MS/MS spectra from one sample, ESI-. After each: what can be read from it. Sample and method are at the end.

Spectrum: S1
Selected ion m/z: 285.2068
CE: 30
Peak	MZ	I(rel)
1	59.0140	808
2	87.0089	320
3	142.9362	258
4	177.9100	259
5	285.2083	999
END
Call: Ion C16H29O4-, likely [M-H]- of C16H30O4; structure open. The spectrum may be mixed. Observed at 4.6 min.
Peak assignments: m/z 59.0140 C2H3O2- | m/z 87.0089 C3H3O3- | m/z 285.2083 C16H29O4- (precursor)

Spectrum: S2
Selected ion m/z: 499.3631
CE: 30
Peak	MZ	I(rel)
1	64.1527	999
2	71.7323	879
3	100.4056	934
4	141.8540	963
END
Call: The ion is C28H51O7-. A better scan would help confirm this. Some main peaks are unassigned, so the spectrum may be mixed. Observed at 4.7 min.

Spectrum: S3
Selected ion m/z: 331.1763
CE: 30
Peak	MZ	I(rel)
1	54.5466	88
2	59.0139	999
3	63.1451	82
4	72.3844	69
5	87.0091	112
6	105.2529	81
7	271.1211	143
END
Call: The ion is C16H27O7-. The spectrum may be mixed. Observed at 5.1 min.
Peak assignments: m/z 59.0139 C2H3O2- | m/z 87.0091 C3H3O3-

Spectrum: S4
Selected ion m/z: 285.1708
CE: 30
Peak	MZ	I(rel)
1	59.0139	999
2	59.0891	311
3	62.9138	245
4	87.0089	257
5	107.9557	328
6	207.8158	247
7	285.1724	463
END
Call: Ion formula probably C15H25O5-. A better scan would help confirm this. The spectrum may be mixed. Observed at 5.8 min.
Peak assignments: m/z 59.0139 C2H3O2- | m/z 87.0089 C3H3O3- | m/z 285.1724 C15H25O5- (precursor)

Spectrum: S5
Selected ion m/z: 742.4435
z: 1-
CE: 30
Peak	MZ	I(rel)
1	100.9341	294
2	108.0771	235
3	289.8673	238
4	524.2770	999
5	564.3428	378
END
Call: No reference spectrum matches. Tentative formulas, best first: C36H70ClNO10P- 0.10. Observed at 4.8 min.

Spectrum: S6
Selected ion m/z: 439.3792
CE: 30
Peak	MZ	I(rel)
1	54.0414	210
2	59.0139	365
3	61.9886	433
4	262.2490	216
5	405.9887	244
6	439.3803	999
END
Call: The ion is C27H51O4-. A better scan would help confirm this. The spectrum may be mixed. Observed at 4.5 min.

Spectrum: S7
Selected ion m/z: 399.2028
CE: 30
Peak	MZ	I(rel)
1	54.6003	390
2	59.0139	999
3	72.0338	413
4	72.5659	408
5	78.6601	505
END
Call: The ion is C20H31O8-. A better scan would help confirm this. Some main peaks are unassigned, so the spectrum may be mixed. The spectrum may be mixed. Observed at 6.1 min.

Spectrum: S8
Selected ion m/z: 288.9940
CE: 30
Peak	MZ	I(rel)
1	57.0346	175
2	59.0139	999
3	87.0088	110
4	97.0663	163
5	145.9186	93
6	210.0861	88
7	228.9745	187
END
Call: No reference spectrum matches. Tentative formulas, best first: C8H10BrN4O3- 0.41. The spectrum may be mixed. Observed at 5.0 min.

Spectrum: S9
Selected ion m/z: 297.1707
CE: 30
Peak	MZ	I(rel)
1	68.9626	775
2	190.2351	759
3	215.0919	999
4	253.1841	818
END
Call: Ion formula probably C16H25O5-. This ion alone may not settle the call. The spectrum may be mixed. Observed at 4.8 min.

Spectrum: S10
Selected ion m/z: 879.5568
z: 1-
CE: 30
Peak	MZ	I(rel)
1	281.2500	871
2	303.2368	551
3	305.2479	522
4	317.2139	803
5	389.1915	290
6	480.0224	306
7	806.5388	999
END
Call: Ion formula probably C48H81NO11P-. The selected precursor is its M+1 isotope peak. Observed at 5.5 min.

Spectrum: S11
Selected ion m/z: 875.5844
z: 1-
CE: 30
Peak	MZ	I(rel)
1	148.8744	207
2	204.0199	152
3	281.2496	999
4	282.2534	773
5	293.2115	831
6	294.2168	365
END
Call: Likely the lipid PC 36:3;O2 (C44H82NO10P, [M+CH3COO]-). The selected precursor is its M+1 isotope peak. Observed at 5.9 min.

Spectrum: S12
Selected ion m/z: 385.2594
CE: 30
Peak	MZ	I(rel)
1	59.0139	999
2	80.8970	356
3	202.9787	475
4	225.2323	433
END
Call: Ion formula probably C21H37O6-. A better scan would help confirm this. The spectrum may be mixed. Observed at 5.8 min.

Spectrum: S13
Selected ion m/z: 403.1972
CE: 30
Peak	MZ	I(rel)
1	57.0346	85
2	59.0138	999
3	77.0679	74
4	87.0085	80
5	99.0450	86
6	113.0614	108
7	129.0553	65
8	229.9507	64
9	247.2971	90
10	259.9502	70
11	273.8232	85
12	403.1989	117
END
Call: Ion formula probably C19H31O9-. The spectrum may be mixed. Observed at 4.6 min.
Peak assignments: m/z 57.0346 C3H5O- | m/z 59.0138 C2H3O2- | m/z 87.0085 C3H3O3- | m/z 99.0450 C5H7O2- | m/z 113.0614 C6H9O2- | m/z 129.0553 C6H9O3- | m/z 403.1989 C19H31O9- (precursor)

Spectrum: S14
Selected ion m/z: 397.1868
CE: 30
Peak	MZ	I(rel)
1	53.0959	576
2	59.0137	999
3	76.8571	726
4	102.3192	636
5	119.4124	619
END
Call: The ion is C20H29O8-. This ion alone may not settle the call. Some main peaks are unassigned, so the spectrum may be mixed. The spectrum may be mixed. Observed at 5.5 min.

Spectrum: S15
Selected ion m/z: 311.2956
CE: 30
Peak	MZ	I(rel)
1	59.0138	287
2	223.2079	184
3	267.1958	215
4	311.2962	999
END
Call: The ion is C20H39O2-. A better scan would help confirm this. The spectrum may be mixed. Observed at 6.0 min.

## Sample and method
MS platform: Thermo Orbitrap ID-X Tribrid
Preparation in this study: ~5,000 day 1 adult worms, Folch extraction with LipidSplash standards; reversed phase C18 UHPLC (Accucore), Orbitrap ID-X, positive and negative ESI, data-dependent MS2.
Run type: pooled QC
Method: negative mode lipidomics, C18
Run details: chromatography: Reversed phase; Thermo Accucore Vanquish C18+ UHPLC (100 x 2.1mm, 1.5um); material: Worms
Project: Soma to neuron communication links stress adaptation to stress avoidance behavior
